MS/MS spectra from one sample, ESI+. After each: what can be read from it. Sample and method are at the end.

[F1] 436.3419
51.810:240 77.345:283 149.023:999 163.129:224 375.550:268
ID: The ion is C26H46NO4+. A better scan would help confirm this. Some main peaks are unassigned, so the spectrum may be mixed. RT 21.4 min. Energy setting: 30.

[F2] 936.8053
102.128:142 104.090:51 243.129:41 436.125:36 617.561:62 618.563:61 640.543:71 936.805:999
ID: Ion formula probably C59H108NaO6+. What was isolated is the M+1 isotope of that ion. The spectrum may be mixed. RT 21.4 min. Energy setting: 30.

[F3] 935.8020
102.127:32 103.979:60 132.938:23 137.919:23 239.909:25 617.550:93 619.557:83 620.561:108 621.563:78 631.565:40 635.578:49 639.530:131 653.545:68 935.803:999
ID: Ion C59H108NaO6+, likely [M+Na]+ of C59H108O6; structure open. The spectrum may be mixed. RT 21.4 min. Energy setting: 30.

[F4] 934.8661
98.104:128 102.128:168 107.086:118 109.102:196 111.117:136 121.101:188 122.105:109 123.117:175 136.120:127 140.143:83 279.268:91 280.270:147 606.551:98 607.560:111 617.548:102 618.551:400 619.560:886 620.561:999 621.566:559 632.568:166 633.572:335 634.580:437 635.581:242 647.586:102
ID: By mass alone: 140.143 C9H18N+, 123.117 C9H15+, 121.101 C9H13+, 111.117 C8H15+, 102.128 C6H16N+. RT 21.4 min. Energy setting: 30.

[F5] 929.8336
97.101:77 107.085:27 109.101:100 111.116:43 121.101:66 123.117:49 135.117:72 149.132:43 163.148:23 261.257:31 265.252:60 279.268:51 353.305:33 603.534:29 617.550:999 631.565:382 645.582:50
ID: Ion formula probably C59H110NO6+. RT 21.4 min. Energy setting: 30.

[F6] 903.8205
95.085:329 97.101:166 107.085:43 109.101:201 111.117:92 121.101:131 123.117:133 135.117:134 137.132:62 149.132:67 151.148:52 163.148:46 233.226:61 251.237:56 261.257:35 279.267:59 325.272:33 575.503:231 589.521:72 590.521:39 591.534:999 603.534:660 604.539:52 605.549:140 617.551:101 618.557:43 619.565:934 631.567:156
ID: Ion formula probably C57H108NO6+. RT 21.4 min. Energy setting: 30.

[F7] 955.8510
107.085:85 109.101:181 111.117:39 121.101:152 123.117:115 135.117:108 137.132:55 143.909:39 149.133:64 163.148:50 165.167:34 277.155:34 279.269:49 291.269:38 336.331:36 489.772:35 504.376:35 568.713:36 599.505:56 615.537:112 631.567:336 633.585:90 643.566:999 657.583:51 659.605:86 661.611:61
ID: Ion formula probably C61H112NO6+. RT 21.4 min. Energy setting: 30.

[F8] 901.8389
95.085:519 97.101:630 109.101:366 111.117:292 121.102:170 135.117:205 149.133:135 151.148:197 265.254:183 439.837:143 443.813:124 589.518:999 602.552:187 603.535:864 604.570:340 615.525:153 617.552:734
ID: Ion formula probably C58H110NO5+. RT 21.4 min. Energy setting: 30.

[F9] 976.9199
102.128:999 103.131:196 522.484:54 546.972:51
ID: Ion formula probably C62H120NO6+. What was isolated is the M+2 isotope of that ion. RT 21.4 min. Energy setting: 30.

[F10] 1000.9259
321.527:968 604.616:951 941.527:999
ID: Ion formula probably C64H122NO6+. A better scan would help confirm this. Some main peaks are unassigned, so the spectrum may be mixed. RT 21.4 min. Energy setting: 30.

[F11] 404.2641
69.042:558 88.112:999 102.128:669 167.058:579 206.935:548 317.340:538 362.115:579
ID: Ion formula probably C20H38NO7+. A better scan would help confirm this. RT 21.4 min. Energy setting: 30.
Peak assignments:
88.112 = C5H14N+
102.128 = C6H16N+
167.058 = C8H9NO3+•

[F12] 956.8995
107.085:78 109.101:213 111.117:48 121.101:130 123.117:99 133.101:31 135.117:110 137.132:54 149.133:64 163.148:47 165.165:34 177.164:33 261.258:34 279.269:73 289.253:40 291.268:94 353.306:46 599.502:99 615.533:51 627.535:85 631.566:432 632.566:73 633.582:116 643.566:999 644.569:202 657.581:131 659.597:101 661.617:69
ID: Ion formula probably C62H118NO5+. Another ion of the same compound would help confirm this. The spectrum may be mixed. RT 21.4 min. Energy setting: 30.
Peak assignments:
107.085 = C8H11+
109.101 = C8H13+
111.117 = C8H15+
121.101 = C9H13+
123.117 = C9H15+
135.117 = C10H15+
137.132 = C10H17+
149.133 = C11H17+
163.148 = C12H19+
279.269 = C19H35O+
291.268 = C20H35O+
615.533 = C40H71O4+
631.566 = C41H75O4+
633.582 = C41H77O4+
643.566 = C42H75O4+
657.581 = C43H77O4+
659.597 = C43H79O4+

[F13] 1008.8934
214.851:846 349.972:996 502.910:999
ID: Ion formula probably C65H118NO6+. A better scan would help confirm this. Some main peaks are unassigned, so the spectrum may be mixed. RT 21.4 min. Energy setting: 30.

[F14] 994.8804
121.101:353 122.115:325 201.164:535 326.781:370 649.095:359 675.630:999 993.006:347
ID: Ion formula probably C64H116NO6+. RT 21.4 min. Energy setting: 30.
Peak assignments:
121.101 = C9H13+
201.164 = C15H21+
675.630 = C47H81NO+•

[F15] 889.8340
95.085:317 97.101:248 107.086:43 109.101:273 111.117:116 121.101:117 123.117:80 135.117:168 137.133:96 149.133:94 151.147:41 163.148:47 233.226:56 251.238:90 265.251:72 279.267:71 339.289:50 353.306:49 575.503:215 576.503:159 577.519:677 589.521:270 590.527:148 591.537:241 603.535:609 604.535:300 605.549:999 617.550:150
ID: Ion formula probably C56H109N2O5+. The spectrum may be mixed. RT 21.4 min. Energy setting: 30.
Peak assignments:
95.085 = C7H11+
97.101 = C7H13+
107.086 = C8H11+
109.101 = C8H13+
111.117 = C8H15+
121.101 = C9H13+
123.117 = C9H15+
135.117 = C10H15+
137.133 = C10H17+
149.133 = C11H17+
151.147 = C11H19+
163.148 = C12H19+
233.226 = C17H29+
265.251 = C18H33O+
339.289 = C21H39O3+
575.503 = C37H67O4+
577.519 = C37H69O4+
590.527 = C38H70O4+•
603.535 = C39H71O4+
605.549 = C39H73O4+
617.550 = C40H73O4+

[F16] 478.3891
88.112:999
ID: The ion is C29H52NO4+. Class: Steroids and steroid derivatives. RT 21.4 min. Energy setting: 30.
Peak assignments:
88.112 = C5H14N+

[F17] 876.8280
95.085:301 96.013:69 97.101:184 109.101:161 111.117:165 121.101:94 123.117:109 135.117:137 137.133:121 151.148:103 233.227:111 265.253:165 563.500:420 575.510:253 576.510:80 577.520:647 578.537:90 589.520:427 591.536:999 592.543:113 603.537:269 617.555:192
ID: By mass alone: 151.148 C11H19+, 135.117 C10H15+, 123.117 C9H15+, 121.101 C9H13+, 111.117 C8H15+, 109.101 C8H13+, 97.101 C7H13+, 95.085 C7H11+. The spectrum may be mixed. RT 21.4 min. Energy setting: 30.

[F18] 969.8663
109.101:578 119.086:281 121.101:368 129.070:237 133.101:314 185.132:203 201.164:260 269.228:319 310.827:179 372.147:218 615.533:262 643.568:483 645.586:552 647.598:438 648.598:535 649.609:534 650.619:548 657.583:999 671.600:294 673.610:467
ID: The ion is C62H114NO6+. What was isolated is the M+1 isotope of that ion. RT 21.4 min. Energy setting: 30.

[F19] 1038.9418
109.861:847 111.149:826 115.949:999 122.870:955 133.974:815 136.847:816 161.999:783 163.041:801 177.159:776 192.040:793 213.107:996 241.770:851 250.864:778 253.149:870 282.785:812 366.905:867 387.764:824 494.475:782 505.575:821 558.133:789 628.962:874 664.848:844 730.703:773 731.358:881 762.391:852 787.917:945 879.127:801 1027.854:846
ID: Ion formula probably C67H124NO6+. A better scan would help confirm this. Some main peaks are unassigned, so the spectrum may be mixed. RT 21.4 min. Energy setting: 30.

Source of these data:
Mass spectrometer: Thermo Orbitrap ID-X Tribrid
Sample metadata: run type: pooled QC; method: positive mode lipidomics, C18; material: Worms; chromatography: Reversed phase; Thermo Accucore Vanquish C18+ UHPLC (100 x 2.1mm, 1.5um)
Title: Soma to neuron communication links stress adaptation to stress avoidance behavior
